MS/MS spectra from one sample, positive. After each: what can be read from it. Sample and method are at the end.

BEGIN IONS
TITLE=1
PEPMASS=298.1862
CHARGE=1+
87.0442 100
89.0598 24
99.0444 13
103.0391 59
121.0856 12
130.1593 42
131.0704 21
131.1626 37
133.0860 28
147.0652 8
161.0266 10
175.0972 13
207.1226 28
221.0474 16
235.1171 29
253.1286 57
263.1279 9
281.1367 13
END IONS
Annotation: Best ion formula, uncertain: C12H28NO7+. Retention 146 s.
Peaks:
253.1286 = C10H21O7+ loss of C2H7N
235.1171 = C10H19O6+ loss of C2H9NO
207.1226 = C9H19O5+ loss of C3H9NO2
147.0652 = C6H11O4+
133.0860 = C6H13O3+
131.0704 = C6H11O3+
130.1593 = C8H20N+
121.0856 = C5H13O3+
103.0391 = C4H7O3+
99.0444 = C5H7O2+
89.0598 = C4H9O2+
87.0442 = C4H7O2+

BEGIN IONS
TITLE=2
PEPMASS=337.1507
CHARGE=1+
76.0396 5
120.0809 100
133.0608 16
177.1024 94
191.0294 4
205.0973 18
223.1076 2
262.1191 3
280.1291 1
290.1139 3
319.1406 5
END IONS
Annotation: [M+H]+ of C15H20N4O5; a weak lead is NCC(=O)NC(Cc1ccccc1)C(=O)NCC(=O)NCC(=O)O or something close to it. Likely class: Polypeptides. Retention 139 s.
Structure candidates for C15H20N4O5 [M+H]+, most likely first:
68% NCC(=O)NC(Cc1ccccc1)C(=O)NCC(=O)NCC(=O)O
32% not listed
Peaks:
319.1406 = C15H19N4O4+ loss of H2O
205.0973 = C11H13N2O2+
177.1024 = C10H13N2O+
133.0608 = C4H9N2O3+
120.0809 = C8H10N+
76.0396 = C2H6NO2+

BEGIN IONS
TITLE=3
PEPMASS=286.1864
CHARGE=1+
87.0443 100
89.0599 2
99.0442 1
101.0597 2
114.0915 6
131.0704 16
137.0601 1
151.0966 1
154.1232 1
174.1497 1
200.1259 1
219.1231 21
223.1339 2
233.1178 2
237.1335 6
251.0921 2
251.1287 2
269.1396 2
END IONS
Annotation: Ion C11H28NO7+, likely [M+NH4]+ of C11H24O7; structure open. Retention 167 s.
Structure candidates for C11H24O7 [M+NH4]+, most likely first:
15% COC(O)COCCOCCOCCOCCO
85% not listed
Peaks:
237.1335 = C10H21O6+ loss of CH7NO
219.1231 = C10H19O5+ loss of CH9NO2
131.0704 = C6H11O3+
87.0443 = C4H7O2+

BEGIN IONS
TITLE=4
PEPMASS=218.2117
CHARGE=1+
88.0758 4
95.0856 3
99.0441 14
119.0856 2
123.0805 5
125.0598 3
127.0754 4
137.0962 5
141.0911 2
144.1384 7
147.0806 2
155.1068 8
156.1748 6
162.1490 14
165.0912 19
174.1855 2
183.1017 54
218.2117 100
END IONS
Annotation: Best ion formula, uncertain: C12H28NO2+. This scan alone may not settle the call. Retention 175 s.

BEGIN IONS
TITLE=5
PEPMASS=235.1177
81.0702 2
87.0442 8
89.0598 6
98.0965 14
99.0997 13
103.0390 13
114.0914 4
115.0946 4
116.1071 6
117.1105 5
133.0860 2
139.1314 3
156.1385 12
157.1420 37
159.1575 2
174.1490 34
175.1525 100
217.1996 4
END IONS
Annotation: Ion formula C10H19O6+; adduct and structure open. This scan alone may not settle the call. Much of the strong signal is not assigned to this ion. Retention 144 s.

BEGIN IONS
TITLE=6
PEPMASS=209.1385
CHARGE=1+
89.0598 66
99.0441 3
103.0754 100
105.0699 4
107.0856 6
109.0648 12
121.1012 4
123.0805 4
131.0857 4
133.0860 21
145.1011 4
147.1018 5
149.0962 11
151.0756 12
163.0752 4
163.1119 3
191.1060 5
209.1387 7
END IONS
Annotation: Likely COCCOCCOCCOCCO (C9H20O5, [M+H]+). Likely class: Organooxygen compounds. Retention 173 s.
Structure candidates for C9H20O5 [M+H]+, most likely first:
80% COCCOCCOCCOCCO
20% not listed
Peaks:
209.1387 = precursor
147.1018 = C7H15O3+ (*CCOCCOCCOC)
133.0860 = C6H13O3+ loss of C3H8O2
109.0648 = C7H9O+
107.0856 = C8H11+
103.0754 = C5H11O2+ (*CCOCCOC)
89.0598 = C4H9O2+

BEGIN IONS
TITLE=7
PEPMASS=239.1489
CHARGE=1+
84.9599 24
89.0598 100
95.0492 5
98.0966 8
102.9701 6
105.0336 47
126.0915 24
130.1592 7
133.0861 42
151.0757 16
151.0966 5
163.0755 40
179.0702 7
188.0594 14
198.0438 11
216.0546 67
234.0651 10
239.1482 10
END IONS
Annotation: [M+H]+ of C10H22O6; a weak lead is pentaethylene glycol, OCCOCCOCCOCCOCCO or something close to it. Retention 157 s.
Structure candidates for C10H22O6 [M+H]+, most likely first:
43% pentaethylene glycol, OCCOCCOCCOCCOCCO
57% not listed
Peaks:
239.1482 = precursor
151.0966 = C6H15O4+ loss of C4H8O2
151.0757 = C9H11O2+ loss of CH12O4
133.0861 = C6H13O3+
105.0336 = C7H5O+
95.0492 = C6H7O+
89.0598 = C4H9O2+

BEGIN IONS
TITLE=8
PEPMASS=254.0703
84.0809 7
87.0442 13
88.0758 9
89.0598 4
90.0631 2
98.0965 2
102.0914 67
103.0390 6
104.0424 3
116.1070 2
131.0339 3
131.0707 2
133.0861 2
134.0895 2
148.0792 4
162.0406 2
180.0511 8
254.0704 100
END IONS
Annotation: By mass alone: 103.0390 C4H7O3+, 102.0914 C5H12NO+, 89.0598 C4H9O2+, 88.0758 C4H10NO+, 87.0442 C4H7O2+, 84.0809 C5H10N+. No confident formula. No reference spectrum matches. Retention 152 s.

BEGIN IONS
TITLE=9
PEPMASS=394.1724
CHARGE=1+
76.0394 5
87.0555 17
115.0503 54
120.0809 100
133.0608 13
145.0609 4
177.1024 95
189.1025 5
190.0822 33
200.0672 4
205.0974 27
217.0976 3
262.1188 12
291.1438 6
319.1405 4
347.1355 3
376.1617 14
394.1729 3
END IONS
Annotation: [M+H]+ of C17H23N5O6; a weak lead is NCC(=O)NC(Cc1ccccc1)C(=O)NCC(=O)NCC(=O)NCC(=O)O or something close to it. Retention 136 s.
Structure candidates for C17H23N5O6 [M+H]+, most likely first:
34% NCC(=O)NC(Cc1ccccc1)C(=O)NCC(=O)NCC(=O)NCC(=O)O
66% not listed
Peaks:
394.1729 = precursor
376.1617 = C17H22N5O5+ loss of H2O
319.1405 = C15H19N4O4+ loss of C2H5NO2
262.1188 = C13H16N3O3+
205.0974 = C11H13N2O2+
190.0822 = C6H12N3O4+
189.1025 = C11H13N2O+
177.1024 = C10H13N2O+
133.0608 = C4H9N2O3+
120.0809 = C8H10N+
115.0503 = C4H7N2O2+
87.0555 = C3H7N2O+
76.0394 = C2H6NO2+

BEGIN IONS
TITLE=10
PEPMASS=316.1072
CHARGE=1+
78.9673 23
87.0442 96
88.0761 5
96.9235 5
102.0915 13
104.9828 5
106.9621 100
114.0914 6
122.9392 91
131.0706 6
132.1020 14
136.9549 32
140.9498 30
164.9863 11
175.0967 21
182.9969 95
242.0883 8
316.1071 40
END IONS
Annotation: By mass alone: 132.1020 C6H14NO2+, 131.0706 C6H11O3+, 114.0914 C6H12NO+, 102.0915 C5H12NO+, 87.0442 C4H7O2+. No confident formula. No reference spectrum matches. Retention 187 s.

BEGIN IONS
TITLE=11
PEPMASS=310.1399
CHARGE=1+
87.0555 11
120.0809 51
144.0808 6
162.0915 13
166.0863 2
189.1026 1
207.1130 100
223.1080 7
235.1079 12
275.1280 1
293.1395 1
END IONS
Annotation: Likely Ser-Phe-Gly, NC(CO)C(=O)NC(Cc1ccccc1)C(=O)NCC(=O)O or a close isomer (C14H19N3O5, [M+H]+). Likely class: Polypeptides. Retention 140 s.
Structure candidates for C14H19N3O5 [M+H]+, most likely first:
76% Ser-Phe-Gly, NC(CO)C(=O)NC(Cc1ccccc1)C(=O)NCC(=O)O
24% not listed
Peaks:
235.1079 = C12H15N2O3+ loss of C2H5NO2
223.1080 = C11H15N2O3+ loss of C3H5NO2
207.1130 = C11H15N2O2+
162.0915 = C10H12NO+
144.0808 = C10H10N+
120.0809 = C8H10N+
87.0555 = C3H7N2O+

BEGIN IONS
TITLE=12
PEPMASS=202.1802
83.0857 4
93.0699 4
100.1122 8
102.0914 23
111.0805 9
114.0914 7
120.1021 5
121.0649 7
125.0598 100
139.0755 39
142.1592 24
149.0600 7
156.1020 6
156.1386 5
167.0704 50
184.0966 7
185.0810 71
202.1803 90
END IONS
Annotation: Ion formula C11H24NO2+; adduct and structure open. Much of the strong signal is not assigned to this ion. Retention 138 s.

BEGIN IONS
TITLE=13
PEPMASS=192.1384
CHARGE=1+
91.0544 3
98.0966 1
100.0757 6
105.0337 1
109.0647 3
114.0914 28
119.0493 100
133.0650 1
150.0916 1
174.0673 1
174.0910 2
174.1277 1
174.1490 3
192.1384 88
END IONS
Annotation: [M+H]+ of C12H17NO; a weak lead is DEET, CCN(CC)C(=O)c1cccc(C)c1 or something close to it. Likely class: Benzene and substituted derivatives. Retention 156 s.
Structure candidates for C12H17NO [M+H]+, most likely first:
46% DEET, CCN(CC)C(=O)c1cccc(C)c1
4% N,N-diethyl-4-methylbenzamide, CCN(CC)C(=O)c1ccc(C)cc1
50% not listed
Peaks:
192.1384 = precursor
119.0493 = C8H7O+ loss of C4H11N
114.0914 = C6H12NO+ loss of C6H6
100.0757 = C5H10NO+ loss of C7H8

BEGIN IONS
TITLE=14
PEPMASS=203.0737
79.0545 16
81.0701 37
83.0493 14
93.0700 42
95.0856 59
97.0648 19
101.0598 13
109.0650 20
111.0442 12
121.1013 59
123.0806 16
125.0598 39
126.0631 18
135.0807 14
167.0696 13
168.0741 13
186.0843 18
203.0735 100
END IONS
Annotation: Ion formula C9H15O3S+; adduct and structure open. This scan alone may not settle the call. Retention 148 s.
Peaks:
203.0735 = precursor
167.0696 = C9H11O3+ loss of H4S
135.0807 = C9H11O+ loss of H4O2S
125.0598 = C7H9O2+ loss of C2H6OS
123.0806 = C8H11O+ loss of CH4O2S
121.1013 = C9H13+ loss of H2O3S
111.0442 = C6H7O2+ loss of C3H8OS
109.0650 = C7H9O+ loss of C2H6O2S
101.0598 = C5H9O2+
97.0648 = C6H9O+
95.0856 = C7H11+
93.0700 = C7H9+
83.0493 = C5H7O+
81.0701 = C6H9+
79.0545 = C6H7+

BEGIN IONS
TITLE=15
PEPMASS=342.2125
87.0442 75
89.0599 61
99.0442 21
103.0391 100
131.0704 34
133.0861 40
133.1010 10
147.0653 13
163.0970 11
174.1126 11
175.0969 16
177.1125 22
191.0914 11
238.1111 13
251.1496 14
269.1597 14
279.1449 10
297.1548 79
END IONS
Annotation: [M+NH4]+ of C14H28O8; a weak lead is CCOC(=O)COCCOCCOCCOCCOCCO or something close to it. Retention 183 s.
Structure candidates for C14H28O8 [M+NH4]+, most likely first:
42% CCOC(=O)COCCOCCOCCOCCOCCO
58% not listed
Peaks:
297.1548 = C12H25O8+ loss of C2H7N
279.1449 = C12H23O7+ loss of C2H9NO
269.1597 = C11H25O7+ loss of C3H7NO
251.1496 = C11H23O6+ loss of C3H9NO2
177.1125 = C8H17O4+
175.0969 = C8H15O4+
174.1126 = C8H16NO3+
163.0970 = C7H15O4+
147.0653 = C6H11O4+
133.1010 = C10H13+
133.0861 = C6H13O3+
131.0704 = C6H11O3+
103.0391 = C4H7O3+
99.0442 = C5H7O2+
89.0599 = C4H9O2+
87.0442 = C4H7O2+

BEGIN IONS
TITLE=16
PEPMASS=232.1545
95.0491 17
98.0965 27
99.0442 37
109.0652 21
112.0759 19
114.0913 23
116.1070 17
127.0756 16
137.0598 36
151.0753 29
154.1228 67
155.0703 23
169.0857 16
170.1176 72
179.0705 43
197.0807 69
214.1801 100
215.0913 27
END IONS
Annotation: Best ion formula, uncertain: C11H22NO4+. Retention 142 s.
Peaks:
170.1176 = C9H16NO2+ loss of C2H6O2
169.0857 = C9H13O3+ loss of C2H9NO
155.0703 = C8H11O3+ loss of C3H11NO
154.1228 = C9H16NO+ loss of C2H6O3
151.0753 = C9H11O2+ loss of C2H11NO2
137.0598 = C8H9O2+ loss of C3H13NO2
127.0756 = C7H11O2+
109.0652 = C7H9O+
99.0442 = C5H7O2+
95.0491 = C6H7O+

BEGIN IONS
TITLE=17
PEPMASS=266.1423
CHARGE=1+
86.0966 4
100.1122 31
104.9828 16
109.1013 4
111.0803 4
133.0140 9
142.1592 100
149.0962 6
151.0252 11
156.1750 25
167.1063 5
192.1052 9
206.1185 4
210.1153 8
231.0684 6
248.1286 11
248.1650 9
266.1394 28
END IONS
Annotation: Best ion formula, uncertain: C11H24NO4S+. Retention 148 s.
Peaks:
266.1394 = precursor
210.1153 = C8H20NO3S+ loss of C3H4O
192.1052 = C8H18NO2S+ loss of C3H6O2
167.1063 = C10H15O2+ loss of CH9NO2S
156.1750 = C10H22N+
149.0962 = C10H13O+
142.1592 = C9H20N+
111.0803 = C7H11O+
109.1013 = C8H13+
100.1122 = C6H14N+
86.0966 = C5H12N+

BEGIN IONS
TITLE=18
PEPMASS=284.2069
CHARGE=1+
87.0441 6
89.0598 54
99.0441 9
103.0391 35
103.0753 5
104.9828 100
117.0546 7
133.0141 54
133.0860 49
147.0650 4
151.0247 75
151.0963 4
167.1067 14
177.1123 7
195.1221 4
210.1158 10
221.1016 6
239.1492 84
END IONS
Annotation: Ion formula C12H30NO6+; adduct and structure open. This scan alone may not settle the call. Retention 140 s.

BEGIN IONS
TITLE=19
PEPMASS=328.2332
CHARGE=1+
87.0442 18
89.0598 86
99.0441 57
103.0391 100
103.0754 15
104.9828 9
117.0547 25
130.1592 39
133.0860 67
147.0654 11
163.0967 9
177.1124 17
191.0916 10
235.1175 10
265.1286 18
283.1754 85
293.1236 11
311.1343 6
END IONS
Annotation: Best ion formula, uncertain: C14H34NO7+. Likely class: Organooxygen compounds. Retention 180 s.
Peaks:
283.1754 = C12H27O7+ loss of C2H7N
177.1124 = C8H17O4+
163.0967 = C7H15O4+
147.0654 = C6H11O4+
133.0860 = C6H13O3+
117.0547 = C5H9O3+
104.9828 = C2HO5+
103.0754 = C5H11O2+
103.0391 = C4H7O3+
99.0441 = C5H7O2+
89.0598 = C4H9O2+
87.0442 = C4H7O2+

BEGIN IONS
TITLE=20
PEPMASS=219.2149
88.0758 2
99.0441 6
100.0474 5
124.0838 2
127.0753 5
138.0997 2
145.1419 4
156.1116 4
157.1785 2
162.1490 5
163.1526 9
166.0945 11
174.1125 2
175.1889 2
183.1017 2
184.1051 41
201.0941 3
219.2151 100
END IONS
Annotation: Best ion formula, uncertain: C12H28NO2+. What was isolated is the M+1 isotope of that ion. Retention 186 s.

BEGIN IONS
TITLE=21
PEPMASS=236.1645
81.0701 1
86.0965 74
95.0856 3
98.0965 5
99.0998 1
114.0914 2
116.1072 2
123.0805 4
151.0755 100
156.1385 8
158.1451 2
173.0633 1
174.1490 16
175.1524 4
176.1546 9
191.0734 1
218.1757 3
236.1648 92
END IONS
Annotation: Ion C14H22NO2+, likely [M+H]+ of C14H21NO2; structure open. Retention 159 s.
Peaks:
236.1648 = precursor
156.1385 = C9H18NO+ loss of C5H4O
151.0755 = C9H11O2+ loss of C5H11N
98.0965 = C6H12N+
86.0965 = C5H12N+

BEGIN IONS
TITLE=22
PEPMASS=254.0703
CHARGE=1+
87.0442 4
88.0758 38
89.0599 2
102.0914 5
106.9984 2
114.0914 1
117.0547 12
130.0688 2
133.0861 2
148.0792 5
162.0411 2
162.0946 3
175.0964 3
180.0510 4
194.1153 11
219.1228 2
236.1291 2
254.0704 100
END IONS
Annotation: By mass alone: 117.0547 C5H9O3+, 102.0914 C5H12NO+, 89.0599 C4H9O2+, 88.0758 C4H10NO+, 87.0442 C4H7O2+. No confident formula. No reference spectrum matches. Retention 180 s.

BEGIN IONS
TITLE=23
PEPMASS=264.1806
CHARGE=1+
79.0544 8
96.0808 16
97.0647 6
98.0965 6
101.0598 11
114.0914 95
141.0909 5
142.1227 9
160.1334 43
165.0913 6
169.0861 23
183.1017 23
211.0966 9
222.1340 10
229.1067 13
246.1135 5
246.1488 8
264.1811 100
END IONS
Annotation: Best ion formula, uncertain: C12H26NO5+. Retention 143 s.
Peaks:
264.1811 = precursor
222.1340 = C9H20NO5+ loss of C3H6
183.1017 = C10H15O3+ loss of C2H11NO2
169.0861 = C9H13O3+ loss of C3H13NO2
165.0913 = C10H13O2+ loss of C2H13NO3
160.1334 = C8H18NO2+
142.1227 = C8H16NO+
141.0909 = C8H13O2+
114.0914 = C6H12NO+
101.0598 = C5H9O2+
98.0965 = C6H12N+
97.0647 = C6H9O+
96.0808 = C6H10N+
79.0544 = C6H7+

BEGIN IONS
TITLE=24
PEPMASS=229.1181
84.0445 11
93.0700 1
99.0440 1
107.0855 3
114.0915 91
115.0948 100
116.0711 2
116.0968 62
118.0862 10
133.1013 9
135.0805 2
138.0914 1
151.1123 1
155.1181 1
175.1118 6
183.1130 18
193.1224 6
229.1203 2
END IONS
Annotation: Ion formula C10H17N2O4+; adduct and structure open. Much of the strong signal is not assigned to this ion. Retention 155 s.

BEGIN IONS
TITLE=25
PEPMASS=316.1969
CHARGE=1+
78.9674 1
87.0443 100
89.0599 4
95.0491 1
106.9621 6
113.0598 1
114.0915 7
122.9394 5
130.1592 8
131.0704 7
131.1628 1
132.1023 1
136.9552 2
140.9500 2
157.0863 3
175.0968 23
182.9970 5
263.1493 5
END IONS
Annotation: Best ion formula, uncertain: C12H30NO8+. Retention 164 s.
Structure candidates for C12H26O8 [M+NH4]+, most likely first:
13% OCCOCCOCCOCC(O)OCCOCCO
7% OCCOCCOCCOCCOCCOCC(O)O
5% OCCOCCOCCOOCCOCCOCCO
3% OCCOCCOCCOCCOCCOCCOO
72% not listed
Peaks:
263.1493 = C12H23O6+ loss of 2 H2O + NH3
131.0704 = C6H11O3+
87.0443 = C4H7O2+

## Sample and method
Source given for the study: environmental samples
MS platform: Q Exactive
Study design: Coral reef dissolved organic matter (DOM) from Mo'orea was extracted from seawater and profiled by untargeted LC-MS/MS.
Setting: coral reef, Mo'orea
Method: Q Exactive LC-MS/MS, PPL extract
Material: seawater DOM (PPL extract)
Study: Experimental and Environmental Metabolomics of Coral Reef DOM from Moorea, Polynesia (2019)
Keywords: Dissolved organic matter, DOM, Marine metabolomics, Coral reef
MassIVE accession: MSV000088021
